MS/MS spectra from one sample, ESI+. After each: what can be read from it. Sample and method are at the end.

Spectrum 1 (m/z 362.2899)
strong (>30%): 55.0545 [C4H7+] 67.0543 [C5H7+] 71.0491 [C4H7O+] 81.0697 [C6H9+] 109.1011 [C8H13+] 173.1169 [C9H17O3+]
medium (5-30%): 57.0337 [C3H5O+] 59.0494 [C3H7O+] 69.0698 [C5H9+] 71.0855 [C5H11+] 79.0542 [C6H7+] 83.0853 [C6H11+] 91.0541 [C7H7+] 93.0698 [C7H9+] 95.0488 [C6H7O+] 95.0854 [C7H11+] 97.1010 [C7H13+] 105.0697 [C8H9+] 107.0854 [C8H11+] 119.0853 [C9H11+] 121.1010 [C9H13+] 125.0958 [C8H13O+] 155.1069 [C9H15O2+] 155.1426 [C10H19O+] 189.1123 [C9H17O4+] 277.2153 [C18H29O2+] 295.2272 [C18H31O3+]
weak (<5%): 151.1115 [C10H15O+]
Call: Tentatively the lipid FA 18:1;O3 methyl ester (C19H36O5, [M+NH4]+). Estimated probability 0.67. CE 27.5.

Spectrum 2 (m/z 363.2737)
strong (>30%): 55.0545 [C4H7+] 67.0543 [C5H7+] 69.0698 [C5H9+] 79.0539 [C6H7+] 81.0697 [C6H9+] 83.0854 [C6H11+] 93.0696 [C7H9+] 95.0854 [C7H11+] 109.1013 [C8H13+] 327.2519 [C19H35O4+]
medium (5-30%): 57.0336 [C3H5O+] 91.0540 [C7H7+] 97.0646 [C6H9O+] 97.1010 [C7H13+] 105.0697 [C8H9+] 107.0854 [C8H11+] 119.0852 [C9H11+] 121.1010 [C9H13+] 123.1166 [C9H15+] 125.0956 [C8H13O+] 133.1006 [C10H13+] 135.1166 [C10H15+] 147.1162 [C11H15+] 161.1321 [C12H17+] 167.0697 [C9H11O3+] 217.1948 [C16H25+] 235.2053 [C16H27O+] 253.2158 [C16H29O2+]
Call: Likely the lipid MG 16:0;O2 (C19H38O6, [M+H]+). Estimated probability 0.80. CE 27.5.

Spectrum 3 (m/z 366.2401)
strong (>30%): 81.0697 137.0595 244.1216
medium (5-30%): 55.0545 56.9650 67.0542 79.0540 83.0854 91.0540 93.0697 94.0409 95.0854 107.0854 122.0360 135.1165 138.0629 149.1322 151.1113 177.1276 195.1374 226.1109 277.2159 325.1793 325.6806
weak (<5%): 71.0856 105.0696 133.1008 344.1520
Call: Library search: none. Formula candidates: C17H37NO5P+ (74% of fragment height). Low-mass fragments fit 151.1113 C10H15O+, 149.1322 C11H17+, 137.0595 C8H9O2+, 135.1165 C10H15+, 107.0854 C8H11+, 95.0854 C7H11+, 93.0697 C7H9+, 91.0540 C7H7+, 83.0854 C6H11+, 81.0697 C6H9+, 79.0540 C6H7+, 67.0542 C5H7+, 55.0545 C4H7+. CE 27.5.

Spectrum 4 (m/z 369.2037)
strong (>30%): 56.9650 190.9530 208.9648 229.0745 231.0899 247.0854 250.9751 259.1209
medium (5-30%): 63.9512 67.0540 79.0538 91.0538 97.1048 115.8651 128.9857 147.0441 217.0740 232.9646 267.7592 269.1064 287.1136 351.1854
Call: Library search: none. No formula scored well. Low-mass fragments fit 91.0538 C7H7+, 79.0538 C6H7+, 67.0540 C5H7+. CE 27.5.

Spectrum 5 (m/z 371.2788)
strong (>30%): 55.0545 [C4H7+] 67.0543 [C5H7+] 69.0699 [C5H9+] 79.0540 [C6H7+] 81.0697 [C6H9+] 93.0697 [C7H9+] 95.0853 [C7H11+] 107.0854 [C8H11+] 109.1010 [C8H13+] 353.2676 [C21H37O4+]
medium (5-30%): 55.0181 [C3H3O+] 57.0338 [C3H5O+] 83.0488 [C5H7O+] 83.0854 [C6H11+] 91.0540 [C7H7+] 97.0647 [C6H9O+] 97.1010 [C7H13+] 105.0696 [C8H9+] 117.0695 [C9H9+] 119.0855 [C9H11+] 121.1011 [C9H13+] 123.1165 [C9H15+] 125.0958 [C8H13O+] 131.0854 [C10H11+] 135.1169 [C10H15+] 153.1270 [C10H17O+] 261.2213 [C18H29O+] 279.2314 [C18H31O2+]
Call: The ion is C21H39O5+. Estimated probability 0.99. CE 27.5.

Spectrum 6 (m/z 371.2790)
strong (>30%): 55.0546 [C4H7+] 67.0543 [C5H7+] 71.0855 [C5H11+] 79.0542 [C6H7+] 81.0697 [C6H9+] 91.0542 [C7H7+] 93.0696 [C7H9+] 95.0854 [C7H11+] 99.0802 [C6H11O+] 147.1165 [C11H15+] 279.2314 [C18H31O2+] 353.2678 [C21H37O4+]
medium (5-30%): 57.0337 [C3H5O+] 57.0702 [C4H9+] 69.0699 [C5H9+] 83.0854 [C6H11+] 85.1011 [C6H13+] 105.0698 [C8H9+] 107.0853 [C8H11+] 109.1011 [C8H13+] 113.0959 [C7H13O+] 119.0851 [C9H11+] 121.1009 [C9H13+] 123.1164 [C9H15+] 133.1009 [C10H13+] 135.1167 [C10H15+] 149.1322 [C11H17+] 261.2209 [C18H29O+]
Call: Ion C21H39O5+, likely [M+H]+ of C21H38O5; structure open. Estimated probability 0.72. CE 27.5.

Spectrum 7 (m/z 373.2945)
strong (>30%): 67.0543 [C5H7+] 79.0541 [C6H7+] 81.0697 [C6H9+] 95.0853 [C7H11+] 109.1010 [C8H13+]
medium (5-30%): 55.0545 [C4H7+] 57.0337 [C3H5O+] 57.0701 [C4H9+] 69.0698 [C5H9+] 83.0854 [C6H11+] 91.0541 [C7H7+] 93.0698 [C7H9+] 97.0646 [C6H9O+] 97.1010 [C7H13+] 105.0698 [C8H9+] 107.0853 [C8H11+] 119.0853 [C9H11+] 121.1010 [C9H13+] 123.1166 [C9H15+] 133.1008 [C10H13+] 147.1165 [C11H15+] 161.1320 [C12H17+] 245.2258 [C18H29+] 263.2362 [C18H31O+] 337.2737 [C21H37O3+]
Call: Tentatively the lipid MG 18:1;O (C21H40O5, [M+H]+). Estimated probability 0.55. CE 27.5.

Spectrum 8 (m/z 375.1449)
strong (>30%): 130.0652 [C9H8N+] 146.0600 [C9H8NO+] 171.0551 [C10H7N2O+] 188.0707 [C11H10NO2+] 285.1021 [C19H13N2O+] 300.1126 [C19H14N3O+] 301.1197 [C19H15N3O+•] 302.1279 [C19H16N3O+] 330.1227 [C20H16N3O2+] 375.1442 [C21H19N4O3+ (precursor)]
medium (5-30%): 72.0807 [C4H10N+] 85.0282 [C4H5O2+] 97.0286 [C5H5O2+] 118.0649 [C8H8N+] 143.0604 [C9H7N2+] 157.0760 [C10H9N2+] 243.0920 [C17H11N2+] 256.0990 [C18H12N2+•] 257.1069 [C18H13N2+] 269.1061 [C19H13N2+] 272.0924 273.1017 [C18H13N2O+] 284.1184 [C19H14N3+] 286.0989 299.1046 [C19H13N3O+•] 312.1104 314.1274 [C20H16N3O+] 358.1170 [C21H16N3O3+]
Call: Ion formula probably C21H19N4O3+. Estimated probability 0.57. CE 27.5.

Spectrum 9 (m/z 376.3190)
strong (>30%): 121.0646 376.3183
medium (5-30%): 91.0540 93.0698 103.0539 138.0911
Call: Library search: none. No formula scored well. Low-mass fragments fit 138.0911 C8H12NO+, 121.0646 C8H9O+, 103.0539 C8H7+, 93.0698 C7H9+, 91.0540 C7H7+. CE 27.5.

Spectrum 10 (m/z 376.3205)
strong (>30%): 86.0963 [C5H12N+]
medium (5-30%): 69.0699 [C5H9+] 112.0754 [C6H10NO+] 376.3217 [C24H42NO2+ (precursor)]
weak (<5%): 71.0855 [C5H11+] 278.2496
Call: Ion C24H42NO2+, likely [M+H]+ of C24H41NO2; structure open. Estimated probability 0.81. CE 27.5.

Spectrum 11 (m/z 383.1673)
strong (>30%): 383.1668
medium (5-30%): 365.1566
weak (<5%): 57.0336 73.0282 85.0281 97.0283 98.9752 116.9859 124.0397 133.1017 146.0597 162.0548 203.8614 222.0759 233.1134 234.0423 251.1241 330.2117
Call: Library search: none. No formula scored well. Precursor loses H2O to 365.1566, C5H8O4 to 251.1241. Low-mass fragments fit 97.0283 C5H5O2+, 85.0281 C4H5O2+, 73.0282 C3H5O2+, 57.0336 C3H5O+. CE 27.5.

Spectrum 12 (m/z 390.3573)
strong (>30%): 70.0651 [C4H8N+] 328.3202 [C20H42NO2+] 390.3567 [C22H48NO4+ (precursor)]
medium (5-30%): 57.0701 [C4H9+] 71.0855 [C5H11+] 86.0963 [C5H12N+] 88.0755 [C4H10NO+] 132.1016 [C6H14NO2+] 146.1172 [C7H16NO2+] 149.0232 177.0013 284.2941 [C18H38NO+]
weak (<5%): 58.0652 [C3H8N+] 72.0807 [C4H10N+] 84.0807 [C5H10N+] 102.0911 [C5H12NO+] 199.0151 240.2684 [C16H34N+]
Call: [M+H]+ of C22H47NO4; probably CCCCCCCCCCCCCCN(CCOCCO)CCOCCO or a near isomer. Class: Organonitrogen compounds. Estimated probability 0.74. CE 27.5.
Possible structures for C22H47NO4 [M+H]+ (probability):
- CCCCCCCCCCCCCCN(CCOCCO)CCOCCO (0.74)
- other (0.26)

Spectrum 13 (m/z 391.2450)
strong (>30%): 149.0232 [C8H5O3+] 391.2445 [C21H36NaO5+ (precursor)]
medium (5-30%): 55.0545 [C4H7+] 57.0701 [C4H9+] 67.0541 [C5H7+] 69.0699 [C5H9+] 71.0855 [C5H11+] 81.0698 [C6H9+] 83.0852 [C6H11+] 95.0852 [C7H11+] 121.0279 [C7H5O2+] 167.0336 [C8H7O4+] 355.2821 356.2869
weak (<5%): 93.0695 [C7H9+]
Call: Ion formula probably C21H36NaO5+. The call may need more than this one scan. Estimated probability 0.53. CE 27.5.

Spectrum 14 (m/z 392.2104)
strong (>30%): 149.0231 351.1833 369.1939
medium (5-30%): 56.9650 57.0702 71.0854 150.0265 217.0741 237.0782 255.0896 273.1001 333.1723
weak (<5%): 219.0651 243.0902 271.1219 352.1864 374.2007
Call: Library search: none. No formula scored well. Low-mass fragments fit 71.0854 C5H11+, 57.0702 C4H9+. CE 27.5.

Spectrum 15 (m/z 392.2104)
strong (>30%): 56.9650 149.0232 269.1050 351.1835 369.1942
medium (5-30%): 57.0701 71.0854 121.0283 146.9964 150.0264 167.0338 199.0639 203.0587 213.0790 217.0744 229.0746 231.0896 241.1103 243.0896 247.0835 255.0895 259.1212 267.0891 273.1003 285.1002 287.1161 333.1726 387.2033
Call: Probably not a sample metabolite as such: calcium adduct ion, CaC17H37N2O3Cl+. Estimated probability 0.67. CE 27.5.

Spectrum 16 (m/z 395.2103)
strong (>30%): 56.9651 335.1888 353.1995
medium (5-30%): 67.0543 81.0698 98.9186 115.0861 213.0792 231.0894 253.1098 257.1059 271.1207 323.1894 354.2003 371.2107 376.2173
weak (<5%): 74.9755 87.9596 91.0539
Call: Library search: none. No formula scored well. Precursor loses C2H2O to 353.1995, C2H4O2 to 335.1888. Low-mass fragments fit 115.0861 C5H11N2O+, 81.0698 C6H9+, 67.0543 C5H7+. CE 27.5.

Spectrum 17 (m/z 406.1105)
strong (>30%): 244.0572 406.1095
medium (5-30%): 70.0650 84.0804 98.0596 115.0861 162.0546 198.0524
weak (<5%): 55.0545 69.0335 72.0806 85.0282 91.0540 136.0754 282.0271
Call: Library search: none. No formula scored well. Precursor loses C6H10O5 to 244.0572. Low-mass fragments fit 136.0754 C8H10NO+, 115.0861 C5H11N2O+, 98.0596 C5H8NO+, 91.0540 C7H7+, 85.0282 C4H5O2+, 84.0804 C5H10N+, 72.0806 C4H10N+, 70.0650 C4H8N+, 55.0545 C4H7+. Possible markers: 70.0650 (proline immonium). CE 27.5.

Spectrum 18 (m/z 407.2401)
strong (>30%): 407.2396 [C21H36NaO6+ (precursor)]
medium (5-30%): 321.1661 [C16H26NaO5+]
weak (<5%): 81.0699 [C6H9+] 96.1079 97.0647 [C6H9O+] 256.2836
Call: Ion formula probably C21H36NaO6+. Estimated probability 0.85. CE 27.5.

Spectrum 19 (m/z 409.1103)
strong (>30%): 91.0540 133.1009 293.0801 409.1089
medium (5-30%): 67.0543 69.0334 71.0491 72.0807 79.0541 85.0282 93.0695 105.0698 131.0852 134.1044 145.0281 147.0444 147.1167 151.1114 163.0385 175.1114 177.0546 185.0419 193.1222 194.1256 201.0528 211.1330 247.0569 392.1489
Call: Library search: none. No formula scored well. Low-mass fragments fit 151.1114 C10H15O+, 147.1167 C11H15+, 133.1009 C10H13+, 131.0852 C10H11+, 105.0698 C8H9+, 93.0695 C7H9+, 91.0540 C7H7+, 85.0282 C4H5O2+, 79.0541 C6H7+, 72.0807 C4H10N+, 71.0491 C4H7O+, 69.0334 C4H5O+, 67.0543 C5H7+. Possible markers: 91.0540 (benzyl or tropylium). CE 27.5.

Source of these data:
Study organism: Zea mays
Mass spectrometer: Q Exactive
Data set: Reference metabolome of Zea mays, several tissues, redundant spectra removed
